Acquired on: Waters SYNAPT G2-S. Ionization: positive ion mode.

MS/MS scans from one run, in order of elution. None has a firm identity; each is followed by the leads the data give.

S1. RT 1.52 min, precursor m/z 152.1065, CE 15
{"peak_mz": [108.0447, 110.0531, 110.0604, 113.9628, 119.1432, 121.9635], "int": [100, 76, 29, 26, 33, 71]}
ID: Tentative composition C9H14NO+. Much of the strong signal is not assigned to this ion.

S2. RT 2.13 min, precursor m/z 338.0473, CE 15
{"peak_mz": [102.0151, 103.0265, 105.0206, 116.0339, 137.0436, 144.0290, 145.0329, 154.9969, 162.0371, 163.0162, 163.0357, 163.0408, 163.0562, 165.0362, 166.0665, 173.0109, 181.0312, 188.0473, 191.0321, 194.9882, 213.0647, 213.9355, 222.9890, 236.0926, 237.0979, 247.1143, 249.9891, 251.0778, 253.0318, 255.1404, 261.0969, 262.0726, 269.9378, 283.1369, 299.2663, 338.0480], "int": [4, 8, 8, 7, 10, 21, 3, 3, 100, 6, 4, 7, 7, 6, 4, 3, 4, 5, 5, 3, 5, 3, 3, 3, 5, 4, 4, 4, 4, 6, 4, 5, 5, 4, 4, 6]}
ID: Low-mass fragments fit 116.0339 C4H6NO3+. No formula scored well. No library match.

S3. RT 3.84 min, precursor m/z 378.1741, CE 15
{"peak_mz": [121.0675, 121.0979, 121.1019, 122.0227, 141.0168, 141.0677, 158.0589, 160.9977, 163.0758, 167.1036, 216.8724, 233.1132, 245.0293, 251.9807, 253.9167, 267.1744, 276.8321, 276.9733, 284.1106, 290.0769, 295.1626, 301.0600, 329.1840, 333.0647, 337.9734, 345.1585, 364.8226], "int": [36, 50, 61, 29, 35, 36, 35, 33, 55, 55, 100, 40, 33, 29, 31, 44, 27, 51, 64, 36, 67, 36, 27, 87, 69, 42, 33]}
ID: Tentative composition C16H28NO9+. Another ion of the same compound would help confirm this. Much of the strong signal is not assigned to this ion.

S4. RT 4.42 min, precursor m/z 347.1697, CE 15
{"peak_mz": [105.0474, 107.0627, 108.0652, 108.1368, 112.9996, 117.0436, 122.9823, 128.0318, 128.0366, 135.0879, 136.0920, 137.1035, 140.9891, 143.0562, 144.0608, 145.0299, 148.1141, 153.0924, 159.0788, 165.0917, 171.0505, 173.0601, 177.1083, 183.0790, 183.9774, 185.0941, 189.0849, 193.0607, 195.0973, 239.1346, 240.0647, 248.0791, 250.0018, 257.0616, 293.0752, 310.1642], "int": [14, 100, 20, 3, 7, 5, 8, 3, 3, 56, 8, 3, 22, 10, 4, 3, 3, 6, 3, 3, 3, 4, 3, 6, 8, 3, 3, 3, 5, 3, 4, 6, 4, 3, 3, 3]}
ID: Tentative composition C16H27O8+. Another ion of the same compound would help confirm this. Much of the strong signal is not assigned to this ion.

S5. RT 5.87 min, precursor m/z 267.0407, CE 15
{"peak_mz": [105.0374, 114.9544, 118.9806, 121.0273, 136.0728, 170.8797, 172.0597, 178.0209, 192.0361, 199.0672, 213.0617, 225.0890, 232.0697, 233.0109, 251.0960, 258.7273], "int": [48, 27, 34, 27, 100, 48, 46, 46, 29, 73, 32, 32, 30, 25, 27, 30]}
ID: Tentative composition C14H12KO3+. Another ion of the same compound would help confirm this. Much of the strong signal is not assigned to this ion.

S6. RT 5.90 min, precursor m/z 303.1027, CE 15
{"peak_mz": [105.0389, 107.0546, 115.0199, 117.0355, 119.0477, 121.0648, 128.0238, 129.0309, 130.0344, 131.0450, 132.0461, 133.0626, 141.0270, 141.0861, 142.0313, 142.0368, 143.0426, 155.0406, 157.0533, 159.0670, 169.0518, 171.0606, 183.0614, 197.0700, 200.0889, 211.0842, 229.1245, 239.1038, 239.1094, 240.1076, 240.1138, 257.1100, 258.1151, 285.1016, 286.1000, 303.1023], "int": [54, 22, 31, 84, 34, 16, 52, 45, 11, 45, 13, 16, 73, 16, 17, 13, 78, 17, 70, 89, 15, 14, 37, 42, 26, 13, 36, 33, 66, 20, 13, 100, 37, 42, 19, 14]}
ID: Losses from the precursor: C5H8O4 to 171.0606. No formula scored well. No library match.

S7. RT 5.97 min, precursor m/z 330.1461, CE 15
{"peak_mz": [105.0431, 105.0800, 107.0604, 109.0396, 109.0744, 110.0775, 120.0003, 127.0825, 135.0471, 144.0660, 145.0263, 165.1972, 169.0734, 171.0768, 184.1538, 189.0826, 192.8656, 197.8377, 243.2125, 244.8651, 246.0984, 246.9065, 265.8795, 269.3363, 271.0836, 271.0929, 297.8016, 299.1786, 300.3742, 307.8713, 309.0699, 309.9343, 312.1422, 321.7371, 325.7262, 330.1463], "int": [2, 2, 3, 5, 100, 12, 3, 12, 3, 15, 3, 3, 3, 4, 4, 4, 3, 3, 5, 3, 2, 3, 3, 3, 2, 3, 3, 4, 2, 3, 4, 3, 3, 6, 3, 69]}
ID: Tentative composition C17H25KNO3+. Another ion of the same compound would help confirm this.

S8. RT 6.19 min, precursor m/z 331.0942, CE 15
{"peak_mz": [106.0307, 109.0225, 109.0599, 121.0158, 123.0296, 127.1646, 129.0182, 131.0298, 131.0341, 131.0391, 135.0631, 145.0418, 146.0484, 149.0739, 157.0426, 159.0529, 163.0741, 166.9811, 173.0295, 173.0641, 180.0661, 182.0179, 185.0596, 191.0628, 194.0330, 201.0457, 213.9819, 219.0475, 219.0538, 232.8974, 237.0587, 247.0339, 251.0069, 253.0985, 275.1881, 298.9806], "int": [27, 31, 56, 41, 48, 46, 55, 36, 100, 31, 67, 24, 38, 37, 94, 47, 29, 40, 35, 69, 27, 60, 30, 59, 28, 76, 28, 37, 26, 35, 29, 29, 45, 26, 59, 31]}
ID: Tentative composition C16H20KO5+. Another ion of the same compound would help confirm this. Much of the strong signal is not assigned to this ion.
